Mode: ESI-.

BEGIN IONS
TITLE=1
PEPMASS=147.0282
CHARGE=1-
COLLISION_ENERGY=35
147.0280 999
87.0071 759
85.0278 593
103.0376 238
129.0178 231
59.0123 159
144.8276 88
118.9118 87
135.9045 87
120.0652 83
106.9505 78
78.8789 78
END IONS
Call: Precursor loses H2O to 129.0178, C2H4O2 to 87.0071. tR 378 s.

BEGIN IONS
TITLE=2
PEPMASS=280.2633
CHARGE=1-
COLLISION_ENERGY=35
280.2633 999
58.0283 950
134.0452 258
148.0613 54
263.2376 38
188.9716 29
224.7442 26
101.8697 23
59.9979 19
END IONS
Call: Ion formula probably C18H34NO-. This scan alone may not settle the call. Much of the strong signal is not assigned to this ion. tR 333 s.

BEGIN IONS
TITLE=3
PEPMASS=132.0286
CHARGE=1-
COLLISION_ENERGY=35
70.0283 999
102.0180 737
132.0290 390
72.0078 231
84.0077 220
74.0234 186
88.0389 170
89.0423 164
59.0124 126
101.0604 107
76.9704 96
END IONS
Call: Precursor loses CH2O to 102.0180, CO2 to 88.0389, C2H4O2 to 72.0078. tR 342 s.

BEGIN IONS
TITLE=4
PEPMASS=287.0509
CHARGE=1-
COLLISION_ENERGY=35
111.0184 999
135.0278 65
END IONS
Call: Ion formula probably C10H11N2O8-. This scan alone may not settle the call. tR 359 s.
Ranked candidates for C10H12N2O8 [M-H]-: Orotidine, O=C(O)c1cc(=O)[nH]c(=O)n1C1OC(CO)C(O)C1O 31%; none of these 69%

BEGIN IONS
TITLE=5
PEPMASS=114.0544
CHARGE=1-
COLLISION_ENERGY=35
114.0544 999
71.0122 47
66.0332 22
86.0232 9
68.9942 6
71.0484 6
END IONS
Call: Precursor loses C2H4 to 86.0232, HNCO to 71.0484. tR 374 s.

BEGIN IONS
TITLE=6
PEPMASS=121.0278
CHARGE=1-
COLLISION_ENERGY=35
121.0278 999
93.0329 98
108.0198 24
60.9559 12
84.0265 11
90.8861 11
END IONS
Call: Precursor loses CO to 93.0329. By mass alone: 108.0198 C4H2N3O-. tR 355 s.

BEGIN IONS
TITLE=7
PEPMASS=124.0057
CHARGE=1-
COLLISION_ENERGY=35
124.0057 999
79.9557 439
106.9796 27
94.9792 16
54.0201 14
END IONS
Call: Likely inorganic or metal-containing ion. tR 349 s.

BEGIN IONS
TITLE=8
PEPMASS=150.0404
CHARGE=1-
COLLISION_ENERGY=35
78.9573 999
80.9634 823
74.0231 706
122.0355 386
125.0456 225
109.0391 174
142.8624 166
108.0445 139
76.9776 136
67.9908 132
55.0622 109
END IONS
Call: Ion formula probably C4H8NO5-. This scan alone may not settle the call. Much of the strong signal is not assigned to this ion. tR 343 s.

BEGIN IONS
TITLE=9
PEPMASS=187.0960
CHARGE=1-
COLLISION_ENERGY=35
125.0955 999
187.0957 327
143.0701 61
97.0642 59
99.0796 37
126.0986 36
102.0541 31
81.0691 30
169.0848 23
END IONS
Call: Composition C9H15O4-; not identified further. This scan alone may not settle the call. Much of the strong signal is not assigned to this ion. tR 336 s.

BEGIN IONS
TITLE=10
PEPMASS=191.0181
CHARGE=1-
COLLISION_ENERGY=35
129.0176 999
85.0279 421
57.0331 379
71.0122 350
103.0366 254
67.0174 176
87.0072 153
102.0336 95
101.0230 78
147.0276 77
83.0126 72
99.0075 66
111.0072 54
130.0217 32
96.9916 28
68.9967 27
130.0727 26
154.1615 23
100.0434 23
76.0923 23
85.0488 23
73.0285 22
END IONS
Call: Composition C6H7O7-; not identified further. Much of the strong signal is not assigned to this ion. tR 374 s.

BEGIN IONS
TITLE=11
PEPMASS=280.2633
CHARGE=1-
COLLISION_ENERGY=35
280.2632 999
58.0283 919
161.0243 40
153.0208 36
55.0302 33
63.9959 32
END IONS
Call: Ion formula probably C18H34NO-. tR 362 s.

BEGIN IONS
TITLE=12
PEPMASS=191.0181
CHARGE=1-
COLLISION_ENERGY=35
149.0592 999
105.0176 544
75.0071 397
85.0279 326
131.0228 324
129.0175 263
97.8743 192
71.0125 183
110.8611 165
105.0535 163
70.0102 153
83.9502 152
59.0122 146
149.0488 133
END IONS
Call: Ion formula probably C6H7O7-. This scan alone may not settle the call. Much of the strong signal is not assigned to this ion. tR 349 s.

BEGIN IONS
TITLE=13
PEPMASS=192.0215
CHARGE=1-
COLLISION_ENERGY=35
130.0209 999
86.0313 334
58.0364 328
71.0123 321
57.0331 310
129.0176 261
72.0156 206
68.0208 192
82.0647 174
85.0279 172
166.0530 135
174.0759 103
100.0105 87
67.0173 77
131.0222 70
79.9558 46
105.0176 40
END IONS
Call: Ion formula probably C6H7O7-. The selected precursor is its M+1 isotope peak. tR 339 s.

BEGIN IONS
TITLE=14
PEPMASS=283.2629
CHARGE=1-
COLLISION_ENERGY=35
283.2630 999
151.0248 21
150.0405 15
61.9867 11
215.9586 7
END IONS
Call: Composition C18H35O2-; not identified further. tR 368 s.

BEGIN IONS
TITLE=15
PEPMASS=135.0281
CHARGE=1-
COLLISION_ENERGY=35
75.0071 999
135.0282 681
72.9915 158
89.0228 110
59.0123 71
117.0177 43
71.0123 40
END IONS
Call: Precursor loses CH2O2 to 89.0228, C2H4O2 to 75.0071. tR 381 s.

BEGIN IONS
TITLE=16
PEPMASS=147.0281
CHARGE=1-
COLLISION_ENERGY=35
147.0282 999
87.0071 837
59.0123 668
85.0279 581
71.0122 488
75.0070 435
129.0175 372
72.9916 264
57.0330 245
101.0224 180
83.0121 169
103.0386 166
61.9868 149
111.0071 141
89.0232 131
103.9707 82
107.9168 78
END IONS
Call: Precursor loses H2O to 129.0175, CH2O2 to 101.0224, C2H4O2 to 87.0071, CH2O2 + H2O to 83.0121. tR 352 s.

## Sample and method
Organism: Mus musculus
Acquired on: Thermo Q Exactive Orbitrap
Study design: Atlas of mouse fetal tissue metabolism from mid to late gestation in normal and diabetic (Akita) pregnancy, using 13C-glucose infusion of dams. Fetal brain and heart and maternal serum were compared across embryonic days and maternal genotype.
Sample: genotype: Akita diabetic dam; time: embryonic day 12; health: diabetic pregnancy (hyperglycemic); treatment: 13C-glucose infusion of dam for 3 hours; material: fetal heart
Title: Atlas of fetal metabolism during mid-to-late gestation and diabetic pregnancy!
